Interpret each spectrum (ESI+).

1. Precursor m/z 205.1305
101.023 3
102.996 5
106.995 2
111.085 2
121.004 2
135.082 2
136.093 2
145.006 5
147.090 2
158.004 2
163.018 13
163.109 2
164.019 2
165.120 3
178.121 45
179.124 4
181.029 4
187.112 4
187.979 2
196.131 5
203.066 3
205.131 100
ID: Ion formula probably C10H18N2NaO+. A better scan would help confirm this. RT 252 s.
Fragment ions: 147.090 C7H12N2Na+ loss of C3H6O; 163.109 C9H16NaO+ loss of CH2N2; 178.121 C9H17NNaO+ loss of HCN; 205.131 C10H18N2NaO+ precursor

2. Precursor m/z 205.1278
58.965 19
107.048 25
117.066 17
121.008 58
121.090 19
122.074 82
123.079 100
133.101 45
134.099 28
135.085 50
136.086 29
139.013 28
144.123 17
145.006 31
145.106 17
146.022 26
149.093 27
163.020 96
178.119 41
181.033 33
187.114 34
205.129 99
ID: Losses from the precursor: C2H4O2 to 145.106. Fragments with one fitting formula: 144.123 C5H14N5+. RT 303 s.

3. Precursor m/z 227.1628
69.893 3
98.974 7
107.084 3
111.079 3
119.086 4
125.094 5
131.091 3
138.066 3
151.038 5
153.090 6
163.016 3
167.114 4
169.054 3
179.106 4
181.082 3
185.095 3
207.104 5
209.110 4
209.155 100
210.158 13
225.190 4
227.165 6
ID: Ion formula probably C13H23O3+. A better scan would help confirm this. RT 317 s.
Fragment ions: 119.086 C9H11+ loss of C4H12O3; 153.090 C9H13O2+ loss of C4H10O; 179.106 C11H15O2+ loss of C2H8O; 209.155 C13H21O2+ loss of H2O; 227.165 C13H23O3+ precursor

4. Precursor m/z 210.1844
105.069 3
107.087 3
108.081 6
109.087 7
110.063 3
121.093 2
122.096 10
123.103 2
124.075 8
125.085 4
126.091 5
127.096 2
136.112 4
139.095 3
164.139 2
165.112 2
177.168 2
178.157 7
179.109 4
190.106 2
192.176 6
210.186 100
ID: Ion formula probably C13H24NO+. RT 337 s.

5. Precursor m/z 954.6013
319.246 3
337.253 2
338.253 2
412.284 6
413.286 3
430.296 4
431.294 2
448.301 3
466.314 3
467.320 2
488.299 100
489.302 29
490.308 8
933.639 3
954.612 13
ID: Ion formula probably C52H86N2NaO12+. The selected precursor is its M+1 isotope peak. RT 340 s.

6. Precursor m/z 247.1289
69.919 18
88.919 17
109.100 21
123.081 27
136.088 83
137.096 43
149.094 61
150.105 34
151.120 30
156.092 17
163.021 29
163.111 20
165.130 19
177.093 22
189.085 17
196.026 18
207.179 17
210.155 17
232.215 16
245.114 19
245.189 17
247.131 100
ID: Ion formula probably C10H19N2O5+. The call may need more than this one scan. RT 361 s.

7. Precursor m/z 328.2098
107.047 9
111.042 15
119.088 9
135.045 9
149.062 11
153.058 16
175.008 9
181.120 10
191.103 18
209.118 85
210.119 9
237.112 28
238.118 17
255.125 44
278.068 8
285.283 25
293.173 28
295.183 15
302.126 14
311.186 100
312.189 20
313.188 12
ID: Losses from the precursor: H2O + NH3 to 293.173. Candidate ion formulas, none certain: C17H30NO5+ (46% of fragment height). RT 379 s.

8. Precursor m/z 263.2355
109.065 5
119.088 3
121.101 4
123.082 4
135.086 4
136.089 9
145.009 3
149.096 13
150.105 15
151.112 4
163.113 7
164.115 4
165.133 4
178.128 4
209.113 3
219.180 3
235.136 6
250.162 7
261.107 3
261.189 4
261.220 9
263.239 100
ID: Ion formula probably C18H31O+. A better scan would help confirm this. RT 387 s.

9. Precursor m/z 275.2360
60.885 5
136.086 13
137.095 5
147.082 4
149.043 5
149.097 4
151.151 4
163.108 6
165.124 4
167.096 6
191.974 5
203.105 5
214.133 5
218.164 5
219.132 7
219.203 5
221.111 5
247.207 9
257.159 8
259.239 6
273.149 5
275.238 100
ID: Ion formula probably C19H31O+. A better scan would help confirm this. RT 393 s.

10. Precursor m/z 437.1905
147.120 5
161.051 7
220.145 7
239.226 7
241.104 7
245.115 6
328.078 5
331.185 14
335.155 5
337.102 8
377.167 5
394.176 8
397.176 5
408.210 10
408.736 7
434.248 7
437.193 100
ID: Ion formula probably C24H30NaO6+. Another ion of the same compound would help confirm this. RT 402 s.

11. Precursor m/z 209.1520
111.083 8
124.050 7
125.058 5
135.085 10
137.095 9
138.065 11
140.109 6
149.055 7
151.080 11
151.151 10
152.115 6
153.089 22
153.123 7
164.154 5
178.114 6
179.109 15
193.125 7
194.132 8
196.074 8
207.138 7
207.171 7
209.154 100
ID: Ion formula probably C13H21O2+. A better scan would help confirm this. RT 420 s.

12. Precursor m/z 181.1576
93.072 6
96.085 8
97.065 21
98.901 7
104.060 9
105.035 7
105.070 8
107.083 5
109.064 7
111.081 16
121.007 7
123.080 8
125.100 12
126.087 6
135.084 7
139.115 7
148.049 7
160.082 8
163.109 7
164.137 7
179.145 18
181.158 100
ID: Ion formula probably C12H21O+. RT 425 s.

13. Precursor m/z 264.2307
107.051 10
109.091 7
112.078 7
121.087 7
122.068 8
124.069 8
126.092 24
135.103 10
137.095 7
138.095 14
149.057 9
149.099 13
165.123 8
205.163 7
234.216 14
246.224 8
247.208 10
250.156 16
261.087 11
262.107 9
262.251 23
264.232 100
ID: Ion formula probably C17H30NO+. A better scan would help confirm this. RT 427 s.

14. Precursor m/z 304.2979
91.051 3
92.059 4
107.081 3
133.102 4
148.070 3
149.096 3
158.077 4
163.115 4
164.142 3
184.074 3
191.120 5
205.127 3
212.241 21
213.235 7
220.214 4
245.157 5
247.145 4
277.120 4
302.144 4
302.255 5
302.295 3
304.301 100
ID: Ion formula probably C21H38N+. RT 444 s.

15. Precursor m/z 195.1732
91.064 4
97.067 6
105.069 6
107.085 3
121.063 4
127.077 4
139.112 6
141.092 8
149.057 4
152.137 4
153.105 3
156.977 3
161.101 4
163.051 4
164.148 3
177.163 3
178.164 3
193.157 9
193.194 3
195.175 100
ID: Ion formula C13H23O+; adduct and structure open. A better scan would help confirm this. RT 460 s.

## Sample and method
Organism: Tunicata
Instrument: Bruker Maxis qTOF
Study design: Extracts of South African tunicates were profiled by LC-MS/MS for molecular networking. The runs are individual collected specimens with no designed comparison.
Preparation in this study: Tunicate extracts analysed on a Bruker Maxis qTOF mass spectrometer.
Setting: South Africa marine collection
Method: Bruker Maxis qTOF
Material: tunicate extract
Title: South African Tunicate Collection
Tags: Tunicates
Accession: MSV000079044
